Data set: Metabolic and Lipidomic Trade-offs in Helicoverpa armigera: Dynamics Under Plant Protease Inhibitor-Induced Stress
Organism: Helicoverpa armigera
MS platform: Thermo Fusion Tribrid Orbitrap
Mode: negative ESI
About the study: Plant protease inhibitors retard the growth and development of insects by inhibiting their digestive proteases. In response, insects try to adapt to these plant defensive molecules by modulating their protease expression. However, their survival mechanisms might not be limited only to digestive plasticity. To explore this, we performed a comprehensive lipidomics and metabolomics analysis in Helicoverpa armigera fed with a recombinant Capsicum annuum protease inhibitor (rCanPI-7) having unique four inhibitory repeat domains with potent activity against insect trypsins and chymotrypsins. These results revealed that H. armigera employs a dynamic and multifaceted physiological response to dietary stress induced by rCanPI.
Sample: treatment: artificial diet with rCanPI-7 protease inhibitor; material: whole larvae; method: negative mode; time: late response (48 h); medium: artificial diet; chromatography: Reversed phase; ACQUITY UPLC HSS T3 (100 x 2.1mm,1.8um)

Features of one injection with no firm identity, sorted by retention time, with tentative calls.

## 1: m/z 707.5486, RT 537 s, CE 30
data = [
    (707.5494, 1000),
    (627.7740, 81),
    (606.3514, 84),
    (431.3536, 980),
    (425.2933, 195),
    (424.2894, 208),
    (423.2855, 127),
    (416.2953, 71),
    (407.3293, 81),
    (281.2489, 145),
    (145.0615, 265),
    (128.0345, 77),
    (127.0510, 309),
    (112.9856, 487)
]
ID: Tentative composition C41H73N2O7-. What was isolated is the M+2 isotope of that ion. Estimated probability 0.69. The spectrum may be mixed.

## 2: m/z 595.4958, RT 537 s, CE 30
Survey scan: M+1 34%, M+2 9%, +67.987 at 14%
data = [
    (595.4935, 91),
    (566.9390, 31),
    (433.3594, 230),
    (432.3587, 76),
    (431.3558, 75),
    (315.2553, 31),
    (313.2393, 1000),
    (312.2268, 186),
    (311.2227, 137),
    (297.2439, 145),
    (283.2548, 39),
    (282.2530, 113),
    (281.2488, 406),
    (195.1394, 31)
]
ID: Tentative composition C36H67O6-. Estimated probability 0.89.
Peak formulas, by exact mass: m/z 281.2488 C18H33O2-; m/z 297.2439 C18H33O3-; m/z 311.2227 C18H31O4-; m/z 313.2393 C18H33O4-; m/z 595.4935 C36H67O6- precursor

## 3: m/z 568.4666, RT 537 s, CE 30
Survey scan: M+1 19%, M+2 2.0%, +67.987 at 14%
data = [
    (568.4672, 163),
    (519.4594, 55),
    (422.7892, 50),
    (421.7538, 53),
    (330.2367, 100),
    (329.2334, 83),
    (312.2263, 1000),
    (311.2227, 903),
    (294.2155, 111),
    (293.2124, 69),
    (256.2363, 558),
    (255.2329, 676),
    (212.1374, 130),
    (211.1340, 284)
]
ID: The ion is C34H63O6-. What was isolated is the M+1 isotope of that ion.

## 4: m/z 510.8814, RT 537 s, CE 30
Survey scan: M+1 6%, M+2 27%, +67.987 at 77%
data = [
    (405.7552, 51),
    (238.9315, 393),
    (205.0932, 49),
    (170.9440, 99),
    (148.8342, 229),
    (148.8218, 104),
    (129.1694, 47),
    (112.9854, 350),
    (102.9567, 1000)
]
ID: Reads as inorganic or metal-containing ion. Estimated probability 0.80.

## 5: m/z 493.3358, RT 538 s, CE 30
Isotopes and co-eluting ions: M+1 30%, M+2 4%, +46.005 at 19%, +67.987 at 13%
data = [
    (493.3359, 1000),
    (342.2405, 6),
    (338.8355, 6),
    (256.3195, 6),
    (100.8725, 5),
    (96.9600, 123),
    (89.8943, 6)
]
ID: Likely beta-Sitosteryl sulfate, CCC(CCC(C)C1CCC2C3CC=C4CC(OS(=O)(=O)O)CCC4(C)C3CCC12C)C(C)C or a close isomer (C29H50O4S, [M-H]-). Estimated probability 0.74.
Candidates for C29H50O4S [M-H]-, with the chance of each: 29% beta-Sitosteryl sulfate, CCC(CCC(C)C1CCC2C3CC=C4CC(OS(=O)(=O)O)CCC4(C)C3CCC12C)C(C)C; 17% CCC(CCC(C)C1CCC2C3=CCC4CC(OS(=O)(=O)O)CCC4(C)C3CCC21C)C(C)C; 10% CC(C)CCCC(C)C1CCC2(C)C3CC=C4CC(OS(=O)(=O)O)CCC4(C)C3(C)CCC12C; 8% CCC(CCC(C)C1CCC2C3C=CC4CC(OS(=O)(=O)O)CCC4(C)C3CCC12C)C(C)C; 3% C=C1CCC2(C)C(C1)CC(C)C1C2CCC2(C)C(C(C)CCC(OS(=O)(=O)O)C(C)C)CCC12; 33% not listed
Peak formulas, by exact mass: m/z 96.9600 HO4S-; m/z 493.3359 C29H49O4S- precursor

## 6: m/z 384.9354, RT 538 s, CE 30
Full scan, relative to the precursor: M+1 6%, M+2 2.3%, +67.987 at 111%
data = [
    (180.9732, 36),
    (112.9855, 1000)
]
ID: Probably not a sample metabolite as such: salt cluster ion, C6O6F9Na2-. Estimated probability 0.96.

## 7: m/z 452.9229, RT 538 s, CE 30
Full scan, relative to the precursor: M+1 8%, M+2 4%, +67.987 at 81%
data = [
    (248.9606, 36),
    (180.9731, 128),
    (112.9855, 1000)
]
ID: Probably not a sample metabolite as such: salt cluster ion, C7H7O14Na6-. Estimated probability 0.96.

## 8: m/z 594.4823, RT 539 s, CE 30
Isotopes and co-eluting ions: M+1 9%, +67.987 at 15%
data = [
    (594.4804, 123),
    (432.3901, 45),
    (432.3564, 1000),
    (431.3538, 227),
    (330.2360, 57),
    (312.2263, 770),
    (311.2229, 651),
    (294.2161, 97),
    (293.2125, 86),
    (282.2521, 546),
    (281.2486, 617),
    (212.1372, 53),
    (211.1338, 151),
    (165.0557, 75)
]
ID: The ion is C36H65O6-. What was isolated is the M+1 isotope of that ion.

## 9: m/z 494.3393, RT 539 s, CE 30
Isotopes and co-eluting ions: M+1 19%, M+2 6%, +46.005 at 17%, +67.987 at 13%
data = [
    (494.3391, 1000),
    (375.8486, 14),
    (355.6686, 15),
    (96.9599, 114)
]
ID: Likely beta-Sitosteryl sulfate, CCC(CCC(C)C1CCC2C3CC=C4CC(OS(=O)(=O)O)CCC4(C)C3CCC12C)C(C)C or a close isomer (C29H50O4S, [M-H]-). What was isolated is the M+1 isotope of that ion. Estimated probability 0.76.

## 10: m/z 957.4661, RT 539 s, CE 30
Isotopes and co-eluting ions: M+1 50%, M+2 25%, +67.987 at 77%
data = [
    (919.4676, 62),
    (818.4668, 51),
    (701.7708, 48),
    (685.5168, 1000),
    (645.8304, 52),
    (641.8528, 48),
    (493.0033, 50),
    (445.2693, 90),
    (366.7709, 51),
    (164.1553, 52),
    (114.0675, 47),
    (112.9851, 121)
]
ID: Tentative composition C45H80ClO15P2-. Another ion of the same compound would help confirm this. Estimated probability 0.71.

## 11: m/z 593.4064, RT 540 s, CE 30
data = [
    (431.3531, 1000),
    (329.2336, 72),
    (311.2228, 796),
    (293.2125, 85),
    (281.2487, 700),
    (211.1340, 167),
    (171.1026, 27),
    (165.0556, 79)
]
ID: C34H57O8-; most likely C34H58O8 as [M-H]-. No structure assigned. Estimated probability 0.76. The spectrum may be mixed.
Peak formulas, by exact mass: m/z 165.0556 C9H9O3-; m/z 211.1340 C12H19O3-; m/z 281.2487 C18H33O2-; m/z 293.2125 C18H29O3-; m/z 311.2228 C18H31O4-; m/z 329.2336 C18H33O5-; m/z 431.3531 C28H47O3- loss of C6H10O5

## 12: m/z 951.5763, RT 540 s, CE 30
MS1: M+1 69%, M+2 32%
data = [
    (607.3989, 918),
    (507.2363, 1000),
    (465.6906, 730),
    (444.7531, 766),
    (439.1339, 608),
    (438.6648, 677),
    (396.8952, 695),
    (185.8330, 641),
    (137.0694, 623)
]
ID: Tentative composition C56H84ClO10-. A better scan would help confirm this. Much of the strong signal is not assigned to this ion.

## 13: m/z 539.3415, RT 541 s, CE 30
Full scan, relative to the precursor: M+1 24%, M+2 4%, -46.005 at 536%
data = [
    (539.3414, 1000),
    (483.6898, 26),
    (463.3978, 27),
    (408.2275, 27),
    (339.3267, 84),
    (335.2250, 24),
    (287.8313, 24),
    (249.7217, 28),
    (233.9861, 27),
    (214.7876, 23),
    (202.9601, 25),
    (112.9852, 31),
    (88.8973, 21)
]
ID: Tentative composition C30H51O6S-. A better scan would help confirm this.

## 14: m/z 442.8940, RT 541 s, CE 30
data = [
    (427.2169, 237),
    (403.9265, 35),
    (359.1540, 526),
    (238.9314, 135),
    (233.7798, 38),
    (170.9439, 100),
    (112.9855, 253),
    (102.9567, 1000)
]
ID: Reads as inorganic or metal-containing ion. Estimated probability 0.80. The spectrum may be mixed.

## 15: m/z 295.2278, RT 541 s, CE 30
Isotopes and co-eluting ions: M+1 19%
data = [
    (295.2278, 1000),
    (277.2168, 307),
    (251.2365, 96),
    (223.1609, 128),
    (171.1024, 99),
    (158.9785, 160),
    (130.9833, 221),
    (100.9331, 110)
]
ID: The ion is C18H31O3-. May be an in-source fragment.

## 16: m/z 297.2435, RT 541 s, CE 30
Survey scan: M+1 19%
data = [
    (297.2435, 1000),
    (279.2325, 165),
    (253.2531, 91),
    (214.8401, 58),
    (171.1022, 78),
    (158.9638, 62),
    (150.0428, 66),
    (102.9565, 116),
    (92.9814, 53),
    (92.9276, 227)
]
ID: Tentative composition C18H33O3-.

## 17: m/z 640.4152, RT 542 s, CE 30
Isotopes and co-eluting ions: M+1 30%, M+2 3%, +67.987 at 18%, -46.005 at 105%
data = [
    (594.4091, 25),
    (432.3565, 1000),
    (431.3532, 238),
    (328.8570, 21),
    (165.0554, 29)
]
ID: The ion is C35H59O10-. What was isolated is the M+1 isotope of that ion.

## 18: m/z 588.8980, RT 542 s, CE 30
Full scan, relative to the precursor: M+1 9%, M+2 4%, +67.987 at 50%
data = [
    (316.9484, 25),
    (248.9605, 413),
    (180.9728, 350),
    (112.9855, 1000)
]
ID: Reads as inorganic or metal-containing ion. Estimated probability 0.80.

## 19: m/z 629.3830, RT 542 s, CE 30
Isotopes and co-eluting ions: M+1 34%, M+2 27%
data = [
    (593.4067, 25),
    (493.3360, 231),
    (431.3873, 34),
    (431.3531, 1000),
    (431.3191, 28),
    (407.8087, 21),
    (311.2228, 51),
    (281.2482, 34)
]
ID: Tentative composition C34H58ClO8-. Estimated probability 0.70.
Peak formulas, by exact mass: m/z 311.2228 C18H31O4-; m/z 431.3531 C28H47O3- loss of C6H11ClO5; m/z 493.3360 C32H45O4- loss of C2H13ClO4

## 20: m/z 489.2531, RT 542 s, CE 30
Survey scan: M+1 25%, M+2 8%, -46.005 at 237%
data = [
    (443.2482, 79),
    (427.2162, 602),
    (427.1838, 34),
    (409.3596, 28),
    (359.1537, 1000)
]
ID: Formula candidates: C25H37N4O4S- 0.18.

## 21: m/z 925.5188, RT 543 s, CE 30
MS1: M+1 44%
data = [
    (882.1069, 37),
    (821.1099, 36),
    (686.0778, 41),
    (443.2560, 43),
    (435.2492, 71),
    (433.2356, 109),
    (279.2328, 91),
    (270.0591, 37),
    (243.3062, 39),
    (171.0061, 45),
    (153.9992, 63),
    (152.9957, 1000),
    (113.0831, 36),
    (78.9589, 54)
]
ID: Likely DLCL 36:4, CCCCCC=CC=CCCCCCCCCC(=O)OCC(O)COP(=O)(O)OCC(O)COP(=O)(O)OCC(O)COC(=O)CCCCCCCCC=CC=CCCCCC or a close isomer (C45H82O15P2, [M-H]-). What was isolated is the M+2 isotope of that ion. Estimated probability 0.84.

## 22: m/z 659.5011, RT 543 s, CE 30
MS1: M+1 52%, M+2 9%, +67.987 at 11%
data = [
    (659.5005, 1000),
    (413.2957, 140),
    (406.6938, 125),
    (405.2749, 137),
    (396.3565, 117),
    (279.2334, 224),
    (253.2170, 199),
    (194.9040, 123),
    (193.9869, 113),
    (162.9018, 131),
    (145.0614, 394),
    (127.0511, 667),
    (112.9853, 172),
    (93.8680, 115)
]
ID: Tentative composition C39H67N2O6-. A better scan would help confirm this. Estimated probability 0.87.
Peak formulas, by exact mass: m/z 127.0511 C5H7N2O2-; m/z 145.0614 C5H9N2O3-; m/z 253.2170 C16H29O2-; m/z 279.2334 C18H31O2-; m/z 405.2749 C23H37N2O4-; m/z 413.2957 C26H39NO3-•; m/z 659.5005 C39H67N2O6- precursor

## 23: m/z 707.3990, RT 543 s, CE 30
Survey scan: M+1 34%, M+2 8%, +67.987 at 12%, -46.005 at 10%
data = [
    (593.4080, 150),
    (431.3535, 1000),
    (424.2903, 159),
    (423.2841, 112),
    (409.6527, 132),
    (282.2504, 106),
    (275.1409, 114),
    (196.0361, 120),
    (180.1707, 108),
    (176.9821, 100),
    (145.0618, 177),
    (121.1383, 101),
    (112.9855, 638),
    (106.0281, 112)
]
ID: Tentative composition C36H60NaO12-. Another ion of the same compound would help confirm this. Estimated probability 0.88.
Peak formulas, by exact mass: m/z 112.9855 C2H2NaO4-; m/z 593.4080 C34H57O8- loss of C2H3NaO4

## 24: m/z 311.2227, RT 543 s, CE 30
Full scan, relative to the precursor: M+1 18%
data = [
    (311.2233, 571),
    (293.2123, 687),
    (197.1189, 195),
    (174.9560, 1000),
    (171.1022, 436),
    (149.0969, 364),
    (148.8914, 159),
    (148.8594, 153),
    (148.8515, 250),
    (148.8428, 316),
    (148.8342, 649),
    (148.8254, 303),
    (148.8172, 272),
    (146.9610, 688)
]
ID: Tentative composition C18H31O4-. Much of the strong signal is not assigned to this ion.

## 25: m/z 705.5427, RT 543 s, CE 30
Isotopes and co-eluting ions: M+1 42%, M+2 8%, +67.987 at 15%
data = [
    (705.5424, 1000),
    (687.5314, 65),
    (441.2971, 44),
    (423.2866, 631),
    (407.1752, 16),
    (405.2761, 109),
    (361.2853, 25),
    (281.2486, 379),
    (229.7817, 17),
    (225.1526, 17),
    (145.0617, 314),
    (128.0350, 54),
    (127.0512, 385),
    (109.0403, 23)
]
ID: Tentative composition C41H73N2O7-. Likely class: Carboxylic acids and derivatives. Estimated probability 0.84.
Peak formulas, by exact mass: m/z 127.0512 C5H7N2O2-; m/z 128.0350 C5H6NO3-; m/z 145.0617 C5H9N2O3-; m/z 281.2486 C18H33O2-; m/z 361.2853 C22H37N2O2-; m/z 405.2761 C23H37N2O4-; m/z 423.2866 C23H39N2O5-; m/z 441.2971 C23H41N2O6-; m/z 687.5314 C41H71N2O6- loss of H2O; m/z 705.5424 C41H73N2O7- precursor

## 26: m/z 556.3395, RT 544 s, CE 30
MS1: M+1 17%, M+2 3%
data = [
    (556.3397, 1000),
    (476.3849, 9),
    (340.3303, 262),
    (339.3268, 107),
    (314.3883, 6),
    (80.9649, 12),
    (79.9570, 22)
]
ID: The ion is C30H51O7S-. What was isolated is the M+1 isotope of that ion.

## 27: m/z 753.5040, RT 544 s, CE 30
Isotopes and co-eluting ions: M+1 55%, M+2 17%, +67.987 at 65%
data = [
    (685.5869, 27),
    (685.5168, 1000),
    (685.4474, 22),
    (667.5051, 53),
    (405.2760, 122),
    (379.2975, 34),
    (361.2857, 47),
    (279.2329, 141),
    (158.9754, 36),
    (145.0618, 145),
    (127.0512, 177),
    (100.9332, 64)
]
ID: C42H70N2NaO8-; most likely C41H70N2O6 as [M-H+HCOONa]-. No structure assigned. Another ion of the same compound would help confirm this. Estimated probability 0.86.
Peak formulas, by exact mass: m/z 127.0512 C5H7N2O2-; m/z 145.0618 C5H9N2O3-; m/z 279.2329 C18H31O2-

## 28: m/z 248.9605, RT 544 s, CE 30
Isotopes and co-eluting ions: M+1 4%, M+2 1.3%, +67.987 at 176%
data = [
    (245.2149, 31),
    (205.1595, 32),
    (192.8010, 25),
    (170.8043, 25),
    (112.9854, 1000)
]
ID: Reads as inorganic or metal-containing ion. Estimated probability 0.65.

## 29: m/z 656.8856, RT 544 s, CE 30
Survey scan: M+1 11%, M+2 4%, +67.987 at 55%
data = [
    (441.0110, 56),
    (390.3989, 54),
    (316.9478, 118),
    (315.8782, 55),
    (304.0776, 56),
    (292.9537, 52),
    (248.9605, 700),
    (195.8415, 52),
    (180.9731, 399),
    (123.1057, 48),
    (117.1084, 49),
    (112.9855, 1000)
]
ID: Reads as inorganic or metal-containing ion. Estimated probability 0.80.
